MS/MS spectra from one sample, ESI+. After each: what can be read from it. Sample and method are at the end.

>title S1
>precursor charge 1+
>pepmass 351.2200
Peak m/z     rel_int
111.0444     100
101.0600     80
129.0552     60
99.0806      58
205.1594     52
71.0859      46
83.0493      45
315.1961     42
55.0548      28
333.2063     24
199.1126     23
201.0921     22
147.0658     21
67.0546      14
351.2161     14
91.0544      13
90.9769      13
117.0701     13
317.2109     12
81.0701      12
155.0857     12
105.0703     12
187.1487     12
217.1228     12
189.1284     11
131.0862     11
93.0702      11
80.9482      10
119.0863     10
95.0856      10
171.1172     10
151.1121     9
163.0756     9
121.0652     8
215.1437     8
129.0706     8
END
Small ions: 171.1172 C13H15+, 151.1121 C10H15O+, 147.0658 C6H11O4+, 131.0862 C10H11+, 129.0706 C10H9+, 129.0552 C6H9O3+, 121.0652 C8H9O+, 119.0863 C9H11+, 117.0701 C9H9+, 111.0444 C6H7O2+, 105.0703 C8H9+, 101.0600 C5H9O2+, 99.0806 C6H11O+, 95.0856 C7H11+, 93.0702 C7H9+, 91.0544 C7H7+, 83.0493 C5H7O+, 81.0701 C6H9+, 71.0859 C5H11+, 67.0546 C5H7+, 55.0548 C4H7+. Candidate ion formulas, none certain: C17H35O5S+ (75% of fragment height). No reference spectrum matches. tR 207 s.

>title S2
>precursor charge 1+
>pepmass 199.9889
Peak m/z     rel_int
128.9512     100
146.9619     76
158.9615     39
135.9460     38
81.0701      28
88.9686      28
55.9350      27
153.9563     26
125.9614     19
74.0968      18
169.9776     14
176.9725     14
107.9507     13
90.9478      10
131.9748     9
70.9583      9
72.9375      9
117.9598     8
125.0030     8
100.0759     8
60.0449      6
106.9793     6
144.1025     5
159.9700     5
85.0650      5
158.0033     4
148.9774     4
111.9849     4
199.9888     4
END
Reads as inorganic or metal-containing ion. tR 208 s.

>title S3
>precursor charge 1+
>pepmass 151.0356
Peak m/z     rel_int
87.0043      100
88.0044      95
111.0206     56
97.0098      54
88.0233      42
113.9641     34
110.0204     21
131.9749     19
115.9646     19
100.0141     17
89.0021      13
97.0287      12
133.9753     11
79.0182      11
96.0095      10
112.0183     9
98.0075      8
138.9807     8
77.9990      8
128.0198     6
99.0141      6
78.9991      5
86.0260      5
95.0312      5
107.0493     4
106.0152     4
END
Small ions: 97.0287 C5H5O2+. No confident formula. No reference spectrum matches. tR 213 s.

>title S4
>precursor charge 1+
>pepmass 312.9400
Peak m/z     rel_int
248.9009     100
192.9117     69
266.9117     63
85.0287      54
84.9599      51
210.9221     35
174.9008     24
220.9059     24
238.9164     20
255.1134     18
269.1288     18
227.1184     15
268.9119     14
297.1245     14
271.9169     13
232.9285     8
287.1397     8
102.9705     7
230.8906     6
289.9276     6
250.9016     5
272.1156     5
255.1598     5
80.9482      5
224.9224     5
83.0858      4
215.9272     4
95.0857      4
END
Reads as inorganic or metal-containing ion. tR 214 s.

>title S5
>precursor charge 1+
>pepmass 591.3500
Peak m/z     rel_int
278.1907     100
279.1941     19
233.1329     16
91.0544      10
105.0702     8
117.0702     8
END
Small ions: 117.0702 C9H9+, 105.0702 C8H9+, 91.0544 C7H7+. No confident formula. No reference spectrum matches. tR 220 s.

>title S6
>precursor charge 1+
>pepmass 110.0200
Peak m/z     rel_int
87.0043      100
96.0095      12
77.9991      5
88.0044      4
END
Probably not a sample metabolite as such: magnesium adduct ion, MgC2H4N3O+. This scan alone may not settle the call. tR 222 s.

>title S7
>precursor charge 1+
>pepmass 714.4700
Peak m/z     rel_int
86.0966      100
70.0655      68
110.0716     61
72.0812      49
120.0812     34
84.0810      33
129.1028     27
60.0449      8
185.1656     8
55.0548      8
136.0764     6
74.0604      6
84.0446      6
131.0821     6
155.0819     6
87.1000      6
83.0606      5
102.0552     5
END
Small ions: 155.0819 C7H11N2O2+, 136.0764 C8H10NO+, 131.0821 C5H11N2O2+, 129.1028 C6H13N2O+, 120.0812 C8H10N+, 110.0716 C5H8N3+, 86.0966 C5H12N+, 84.0810 C5H10N+, 84.0446 C4H6NO+, 74.0604 C3H8NO+, 72.0812 C4H10N+, 70.0655 C4H8N+, 60.0449 C2H6NO+, 55.0548 C4H7+. Candidate ion formulas, none certain: C40H64N3O8+ (97% of fragment height). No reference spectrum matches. tR 223 s.

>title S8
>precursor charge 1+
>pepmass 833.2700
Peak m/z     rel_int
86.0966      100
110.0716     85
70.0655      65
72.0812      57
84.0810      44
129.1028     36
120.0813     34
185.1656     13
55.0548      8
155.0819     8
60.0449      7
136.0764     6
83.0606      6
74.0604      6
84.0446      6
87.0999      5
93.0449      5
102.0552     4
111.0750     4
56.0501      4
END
Small ions: 155.0819 C7H11N2O2+, 136.0764 C8H10NO+, 129.1028 C6H13N2O+, 120.0813 C8H10N+, 110.0716 C5H8N3+, 93.0449 C5H5N2+, 86.0966 C5H12N+, 84.0810 C5H10N+, 84.0446 C4H6NO+, 83.0606 C4H7N2+, 74.0604 C3H8NO+, 72.0812 C4H10N+, 70.0655 C4H8N+, 60.0449 C2H6NO+, 55.0548 C4H7+. No confident formula. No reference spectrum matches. tR 223 s.

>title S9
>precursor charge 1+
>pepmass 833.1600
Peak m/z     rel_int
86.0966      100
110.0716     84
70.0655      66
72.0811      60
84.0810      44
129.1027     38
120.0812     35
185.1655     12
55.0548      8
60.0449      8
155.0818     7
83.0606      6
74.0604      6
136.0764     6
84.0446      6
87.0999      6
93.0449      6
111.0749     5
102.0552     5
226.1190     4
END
Small ions: 155.0818 C7H11N2O2+, 136.0764 C8H10NO+, 129.1027 C6H13N2O+, 120.0812 C8H10N+, 110.0716 C5H8N3+, 93.0449 C5H5N2+, 86.0966 C5H12N+, 84.0810 C5H10N+, 84.0446 C4H6NO+, 83.0606 C4H7N2+, 74.0604 C3H8NO+, 72.0811 C4H10N+, 70.0655 C4H8N+, 60.0449 C2H6NO+, 55.0548 C4H7+. No confident formula. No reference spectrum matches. tR 223 s.

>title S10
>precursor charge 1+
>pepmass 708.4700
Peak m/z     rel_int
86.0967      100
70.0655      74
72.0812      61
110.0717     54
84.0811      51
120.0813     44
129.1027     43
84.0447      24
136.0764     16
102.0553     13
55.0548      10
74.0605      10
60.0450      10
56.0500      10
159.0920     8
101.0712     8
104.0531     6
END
Small ions: 159.0920 C10H11N2+, 136.0764 C8H10NO+, 129.1027 C6H13N2O+, 120.0813 C8H10N+, 110.0717 C5H8N3+, 102.0553 C4H8NO2+, 101.0712 C4H9N2O+, 86.0967 C5H12N+, 84.0811 C5H10N+, 84.0447 C4H6NO+, 74.0605 C3H8NO+, 72.0812 C4H10N+, 70.0655 C4H8N+, 60.0450 C2H6NO+, 56.0500 C3H6N+, 55.0548 C4H7+. No confident formula. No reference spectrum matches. tR 224 s.

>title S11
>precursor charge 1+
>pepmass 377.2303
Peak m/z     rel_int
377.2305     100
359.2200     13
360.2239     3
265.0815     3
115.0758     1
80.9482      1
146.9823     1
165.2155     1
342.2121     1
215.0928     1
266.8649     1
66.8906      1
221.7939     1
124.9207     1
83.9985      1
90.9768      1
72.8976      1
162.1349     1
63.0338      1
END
Ion C20H34NaO5+, likely [M+Na]+ of C20H34O5; structure open. tR 226 s.
Fragment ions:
m/z 115.0758 C6H11O2+
m/z 215.0928 C10H15O5+
m/z 359.2200 C20H32NaO4+
m/z 377.2305 C20H34NaO5+ precursor
Possible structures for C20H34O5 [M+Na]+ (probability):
dinoprost, CCCCCC(O)C=CC1C(O)CC(O)C1CC=CCCCC(=O)O, p=9%
alprostadil, CCCCCC(O)C=CC1C(O)CC(=O)C1CCCCCCC(=O)O, p=4%
none of these, p=87%

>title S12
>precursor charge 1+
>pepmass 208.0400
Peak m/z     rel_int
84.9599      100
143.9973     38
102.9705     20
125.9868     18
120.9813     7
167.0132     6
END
Probably not a sample metabolite as such: calcium adduct ion, CaC7H10N3O2+. tR 226 s.

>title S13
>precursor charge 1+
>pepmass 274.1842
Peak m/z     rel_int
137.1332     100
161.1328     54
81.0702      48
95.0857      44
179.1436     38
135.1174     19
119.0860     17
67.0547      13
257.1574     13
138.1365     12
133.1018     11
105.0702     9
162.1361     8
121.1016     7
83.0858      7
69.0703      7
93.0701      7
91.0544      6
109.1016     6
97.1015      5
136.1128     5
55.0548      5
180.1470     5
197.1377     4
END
Best ion formula, uncertain: C14H28NO2S+. tR 229 s.
Fragment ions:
m/z 55.0548 C4H7+
m/z 67.0547 C5H7+
m/z 69.0703 C5H9+
m/z 81.0702 C6H9+
m/z 83.0858 C6H11+
m/z 91.0544 C7H7+
m/z 93.0701 C7H9+
m/z 95.0857 C7H11+
m/z 97.1015 C7H13+
m/z 105.0702 C8H9+
m/z 109.1016 C8H13+
m/z 119.0860 C9H11+
m/z 121.1016 C9H13+
m/z 133.1018 C10H13+
m/z 135.1174 C10H15+
m/z 136.1128 C9H14N+
m/z 137.1332 C10H17+
m/z 161.1328 C12H17+
m/z 179.1436 C12H19O+
m/z 257.1574 C14H25O2S+

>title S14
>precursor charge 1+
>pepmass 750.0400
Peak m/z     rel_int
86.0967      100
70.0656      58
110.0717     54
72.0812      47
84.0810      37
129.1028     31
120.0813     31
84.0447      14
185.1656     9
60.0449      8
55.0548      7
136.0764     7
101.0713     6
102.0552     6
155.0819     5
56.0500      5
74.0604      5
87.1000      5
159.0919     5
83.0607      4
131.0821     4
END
Small ions: 155.0819 C7H11N2O2+, 136.0764 C8H10NO+, 129.1028 C6H13N2O+, 120.0813 C8H10N+, 110.0717 C5H8N3+, 102.0552 C4H8NO2+, 101.0713 C4H9N2O+, 86.0967 C5H12N+, 84.0810 C5H10N+, 84.0447 C4H6NO+, 74.0604 C3H8NO+, 72.0812 C4H10N+, 70.0656 C4H8N+, 60.0449 C2H6NO+, 56.0500 C3H6N+, 55.0548 C4H7+. No confident formula. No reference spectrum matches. tR 231 s.

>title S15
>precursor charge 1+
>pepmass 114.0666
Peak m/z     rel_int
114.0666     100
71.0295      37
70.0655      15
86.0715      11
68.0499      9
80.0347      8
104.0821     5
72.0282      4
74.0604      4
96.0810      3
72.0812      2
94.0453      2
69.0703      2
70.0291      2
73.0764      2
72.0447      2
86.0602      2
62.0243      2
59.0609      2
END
Best ion formula, uncertain: C4H8N3O+. tR 231 s.

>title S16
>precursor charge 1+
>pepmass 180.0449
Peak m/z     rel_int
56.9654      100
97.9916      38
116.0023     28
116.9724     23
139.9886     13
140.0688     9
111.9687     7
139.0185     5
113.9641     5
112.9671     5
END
Probably not a sample metabolite as such: calcium adduct ion, CaC6H10N3O+. tR 232 s.

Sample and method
Species: Mus musculus
MS platform: Q Exactive
Study design: Mice were raised for 10 weeks under normal oxygen or intermittent hypoxia.
Material: pulmonary artery
Title: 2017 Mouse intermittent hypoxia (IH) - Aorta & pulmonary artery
